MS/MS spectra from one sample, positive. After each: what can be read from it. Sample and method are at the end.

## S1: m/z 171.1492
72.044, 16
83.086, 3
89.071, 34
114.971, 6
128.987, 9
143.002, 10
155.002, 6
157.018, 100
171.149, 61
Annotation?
Best ion formula, uncertain: C9H19N2O+. Observed at 0.3 min.

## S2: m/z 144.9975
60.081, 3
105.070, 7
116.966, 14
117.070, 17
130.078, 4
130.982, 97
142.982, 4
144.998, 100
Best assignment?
Reads as inorganic or metal-containing ion. Observed at 0.1 min.

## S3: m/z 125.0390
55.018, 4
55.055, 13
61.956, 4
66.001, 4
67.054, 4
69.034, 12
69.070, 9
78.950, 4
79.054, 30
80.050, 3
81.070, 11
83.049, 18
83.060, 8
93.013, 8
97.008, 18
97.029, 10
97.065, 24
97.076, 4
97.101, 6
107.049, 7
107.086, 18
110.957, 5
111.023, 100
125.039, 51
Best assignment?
Neutral losses: C2H4 to 97.008. Observed at 0.3 min.

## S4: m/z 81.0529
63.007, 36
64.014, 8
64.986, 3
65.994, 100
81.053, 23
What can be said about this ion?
Best ion formula, uncertain: C5H6N+. The selected precursor is its M+1 isotope peak. Observed at 0.1 min.

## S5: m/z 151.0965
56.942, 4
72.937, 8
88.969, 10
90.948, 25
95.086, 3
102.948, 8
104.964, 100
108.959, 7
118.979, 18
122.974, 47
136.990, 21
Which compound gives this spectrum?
C6H15O4+; most likely C6H14O4 as [M+H]+. No structure assigned. Much of the strong signal is not assigned to this ion. Observed at 0.3 min.

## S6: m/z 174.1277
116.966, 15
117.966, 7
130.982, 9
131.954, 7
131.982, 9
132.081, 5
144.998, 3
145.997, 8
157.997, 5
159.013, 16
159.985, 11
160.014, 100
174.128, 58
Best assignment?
The ion is C12H16N+. Another ion of the same compound would help confirm this. Much of the strong signal is not assigned to this ion. Observed at 0.2 min.

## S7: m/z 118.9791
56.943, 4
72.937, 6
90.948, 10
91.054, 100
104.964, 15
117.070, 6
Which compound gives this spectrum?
Neutral losses: C2H4 to 90.948. Observed at 0.1 min.

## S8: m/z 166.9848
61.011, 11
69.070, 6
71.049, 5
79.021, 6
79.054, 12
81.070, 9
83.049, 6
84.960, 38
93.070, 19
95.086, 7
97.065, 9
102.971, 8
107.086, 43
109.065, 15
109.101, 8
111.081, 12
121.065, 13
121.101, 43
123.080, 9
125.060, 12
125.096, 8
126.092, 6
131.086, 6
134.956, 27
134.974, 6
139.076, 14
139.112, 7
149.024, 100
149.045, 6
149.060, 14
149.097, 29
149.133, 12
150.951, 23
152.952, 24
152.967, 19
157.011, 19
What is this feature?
Unassigned. Observed at 0.4 min.

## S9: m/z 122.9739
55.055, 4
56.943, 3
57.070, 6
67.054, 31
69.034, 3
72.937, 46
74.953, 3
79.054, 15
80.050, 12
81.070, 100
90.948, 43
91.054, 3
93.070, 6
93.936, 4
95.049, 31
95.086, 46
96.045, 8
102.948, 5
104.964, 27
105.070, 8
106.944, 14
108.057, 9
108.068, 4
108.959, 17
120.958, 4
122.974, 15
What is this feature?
Neutral losses: H2O to 104.964, CH4O to 90.948. Observed at 0.3 min.

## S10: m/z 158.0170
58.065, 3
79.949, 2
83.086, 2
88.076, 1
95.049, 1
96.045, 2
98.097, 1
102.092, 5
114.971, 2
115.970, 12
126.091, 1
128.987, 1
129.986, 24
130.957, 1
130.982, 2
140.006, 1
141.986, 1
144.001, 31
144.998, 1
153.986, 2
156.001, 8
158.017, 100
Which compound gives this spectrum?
Reads as metal adduct ion. Observed at 0.2 min.

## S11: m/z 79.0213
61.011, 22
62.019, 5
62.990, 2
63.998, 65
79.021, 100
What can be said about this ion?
Best structure, with high confidence: Dimethyl sulfoxide, C[S+](C)[O-] (C2H6OS, [M+H]+). Observed at 0.3 min.
Assigned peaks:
61.011: C2H5S+ (H2O lost)
79.021: C2H7OS+ precursor
Ranked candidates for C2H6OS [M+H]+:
Dimethyl sulfoxide, C[S+](C)[O-]: 0.90
not listed: 0.10

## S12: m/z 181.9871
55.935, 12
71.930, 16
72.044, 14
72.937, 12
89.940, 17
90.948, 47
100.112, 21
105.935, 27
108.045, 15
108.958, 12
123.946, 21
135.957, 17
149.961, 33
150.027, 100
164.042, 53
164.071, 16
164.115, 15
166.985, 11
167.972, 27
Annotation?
Reads as inorganic or metal-containing ion. Observed at 0.4 min.

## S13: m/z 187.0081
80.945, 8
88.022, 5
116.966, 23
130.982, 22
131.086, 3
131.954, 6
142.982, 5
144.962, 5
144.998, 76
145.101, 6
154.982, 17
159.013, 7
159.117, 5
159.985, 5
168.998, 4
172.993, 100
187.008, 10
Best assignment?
Neutral losses: CH4O to 154.982, C2H2O to 144.998. Observed at 0.1 min.

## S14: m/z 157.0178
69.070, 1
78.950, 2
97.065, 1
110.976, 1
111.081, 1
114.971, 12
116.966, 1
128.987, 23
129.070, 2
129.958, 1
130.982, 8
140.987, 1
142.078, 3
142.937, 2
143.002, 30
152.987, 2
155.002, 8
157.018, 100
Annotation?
Neutral losses: C2H4 to 128.987, C3H6 to 114.971. Observed at 0.2 min.

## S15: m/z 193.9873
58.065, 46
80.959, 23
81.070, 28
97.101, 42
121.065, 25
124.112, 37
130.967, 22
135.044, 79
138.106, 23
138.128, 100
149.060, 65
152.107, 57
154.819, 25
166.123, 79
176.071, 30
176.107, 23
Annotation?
Unassigned. Observed at 0.2 min.

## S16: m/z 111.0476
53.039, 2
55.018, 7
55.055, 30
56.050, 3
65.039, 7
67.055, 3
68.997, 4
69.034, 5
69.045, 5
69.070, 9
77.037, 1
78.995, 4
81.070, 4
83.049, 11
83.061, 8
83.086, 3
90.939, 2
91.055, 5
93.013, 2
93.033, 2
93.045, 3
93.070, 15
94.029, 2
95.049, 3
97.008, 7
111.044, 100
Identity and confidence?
Unknown. Observed at 0.2 min.

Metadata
Instrument: Q Exactive HF
Extract: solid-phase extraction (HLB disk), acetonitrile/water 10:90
Method: LC-HRMS Q Exactive HF, positive mode
Material: river surface water
Setting: river, Luxembourg monitoring
Project: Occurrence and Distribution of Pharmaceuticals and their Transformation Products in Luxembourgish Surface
